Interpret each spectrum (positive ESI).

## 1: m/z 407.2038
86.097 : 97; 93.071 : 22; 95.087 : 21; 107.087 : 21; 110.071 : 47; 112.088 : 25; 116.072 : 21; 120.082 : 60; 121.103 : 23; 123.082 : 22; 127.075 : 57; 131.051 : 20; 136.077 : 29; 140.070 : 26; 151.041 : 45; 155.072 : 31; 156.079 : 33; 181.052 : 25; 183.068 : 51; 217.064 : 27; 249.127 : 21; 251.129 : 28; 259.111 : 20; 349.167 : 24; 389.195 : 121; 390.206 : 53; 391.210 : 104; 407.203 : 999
Losses from the precursor: H2O to 389.195. Fragments with one fitting formula: 86.097 C5H12N+. Commonly read as 86.097 (leucine or isoleucine immonium), though other structures fit. No formula scored well. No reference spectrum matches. Elutes at 157 s.

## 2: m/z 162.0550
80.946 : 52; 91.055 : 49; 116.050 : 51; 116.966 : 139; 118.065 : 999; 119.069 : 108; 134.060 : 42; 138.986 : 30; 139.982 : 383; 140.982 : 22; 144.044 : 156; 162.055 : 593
[M+H]+ of C9H7NO2; a weak lead is Indole-3-carboxylic acid, O=C(O)c1c[nH]c2ccccc12 or something close to it. Likely class: Indoles and derivatives. Elutes at 155 s.
Assigned peaks: 162.055: precursor; 144.044: C9H6NO+; 134.060: C8H8NO+; 118.065: C8H8N+; 116.050: C8H6N+; 91.055: C7H7+

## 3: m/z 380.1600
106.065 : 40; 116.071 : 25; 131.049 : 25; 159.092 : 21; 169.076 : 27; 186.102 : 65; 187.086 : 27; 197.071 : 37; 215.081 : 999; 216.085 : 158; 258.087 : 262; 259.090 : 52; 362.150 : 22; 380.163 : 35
Ion C21H22N3O4+, likely [M+H]+ of C21H21N3O4; structure open. Elutes at 158 s.
Assigned peaks: 380.163: precursor; 258.087: C13H12N3O3+; 215.081: C12H11N2O2+; 186.102: C11H12N3+; 106.065: C7H8N+

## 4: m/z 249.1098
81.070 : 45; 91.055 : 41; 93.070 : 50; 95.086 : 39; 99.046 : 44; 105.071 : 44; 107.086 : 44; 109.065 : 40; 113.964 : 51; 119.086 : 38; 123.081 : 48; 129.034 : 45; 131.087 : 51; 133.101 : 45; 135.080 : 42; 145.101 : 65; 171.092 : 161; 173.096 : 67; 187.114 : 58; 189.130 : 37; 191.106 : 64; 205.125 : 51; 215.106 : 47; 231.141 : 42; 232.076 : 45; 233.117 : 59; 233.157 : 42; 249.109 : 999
Tentative composition C12H18NaO4+. Elutes at 155 s.

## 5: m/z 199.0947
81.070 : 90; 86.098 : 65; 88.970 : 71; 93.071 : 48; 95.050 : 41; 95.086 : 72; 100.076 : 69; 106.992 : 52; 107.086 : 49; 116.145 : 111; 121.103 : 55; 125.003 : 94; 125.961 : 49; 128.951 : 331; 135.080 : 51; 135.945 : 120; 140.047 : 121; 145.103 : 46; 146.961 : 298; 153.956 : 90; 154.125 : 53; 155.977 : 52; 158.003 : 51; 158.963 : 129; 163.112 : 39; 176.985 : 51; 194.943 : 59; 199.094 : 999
Fragments with one fitting formula: 107.086 C8H11+. No formula scored well. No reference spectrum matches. Elutes at 158 s.

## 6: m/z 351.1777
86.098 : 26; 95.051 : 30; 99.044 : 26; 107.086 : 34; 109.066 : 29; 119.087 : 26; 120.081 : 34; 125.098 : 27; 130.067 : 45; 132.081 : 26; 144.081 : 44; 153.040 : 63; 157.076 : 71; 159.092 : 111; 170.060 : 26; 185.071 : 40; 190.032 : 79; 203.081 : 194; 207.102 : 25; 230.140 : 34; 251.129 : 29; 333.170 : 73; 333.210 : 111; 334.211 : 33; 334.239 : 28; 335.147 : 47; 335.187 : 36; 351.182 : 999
Fragments with one fitting formula: 159.092 C10H11N2+, 157.076 C10H9N2+, 144.081 C10H10N+, 132.081 C9H10N+, 120.081 C8H10N+, 107.086 C8H11+. Commonly read as 159.092 (tryptophan immonium), 120.081 (phenylalanine immonium), though other structures fit. No formula scored well. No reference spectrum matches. Elutes at 157 s.

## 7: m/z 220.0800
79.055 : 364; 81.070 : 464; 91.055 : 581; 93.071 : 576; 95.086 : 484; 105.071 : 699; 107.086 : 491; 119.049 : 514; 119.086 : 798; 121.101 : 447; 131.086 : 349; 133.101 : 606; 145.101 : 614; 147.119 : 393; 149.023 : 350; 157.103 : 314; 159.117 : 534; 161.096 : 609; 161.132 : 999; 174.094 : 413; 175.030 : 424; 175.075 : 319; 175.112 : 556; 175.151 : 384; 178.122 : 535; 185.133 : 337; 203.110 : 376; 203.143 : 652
Fragments with one fitting formula: 131.086 C10H11+, 119.086 C9H11+, 107.086 C8H11+, 95.086 C7H11+, 91.055 C7H7+, 81.070 C6H9+, 79.055 C6H7+. Commonly read as 91.055 (benzyl or tropylium), though other structures fit. No formula scored well. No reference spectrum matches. Elutes at 158 s.

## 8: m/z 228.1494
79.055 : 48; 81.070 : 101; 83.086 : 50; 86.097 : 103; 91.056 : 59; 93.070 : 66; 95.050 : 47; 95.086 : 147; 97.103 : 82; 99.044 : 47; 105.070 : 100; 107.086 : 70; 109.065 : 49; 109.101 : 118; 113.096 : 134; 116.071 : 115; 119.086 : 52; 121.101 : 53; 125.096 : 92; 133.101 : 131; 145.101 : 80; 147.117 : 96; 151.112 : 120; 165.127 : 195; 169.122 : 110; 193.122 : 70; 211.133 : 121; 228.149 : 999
Fragments with one fitting formula: 119.086 C9H11+, 107.086 C8H11+, 105.070 C8H9+, 95.086 C7H11+, 93.070 C7H9+, 86.097 C5H12N+, 83.086 C6H11+, 81.070 C6H9+, 79.055 C6H7+. Commonly read as 86.097 (leucine or isoleucine immonium), though other structures fit. No formula scored well. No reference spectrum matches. Elutes at 155 s.

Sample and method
Organism listed for the study: Homo sapiens
Instrument: Q Exactive
Preparation in this study: Soil swab extracts analysed by LC-MS/MS on a Q Exactive; injection blanks and an extraction blank included.
Treatment: corpse decomposition
Health: post rupture
Material: soil beneath corpse left hip
Setting: pine forest
Time: 10 days since placement
Study: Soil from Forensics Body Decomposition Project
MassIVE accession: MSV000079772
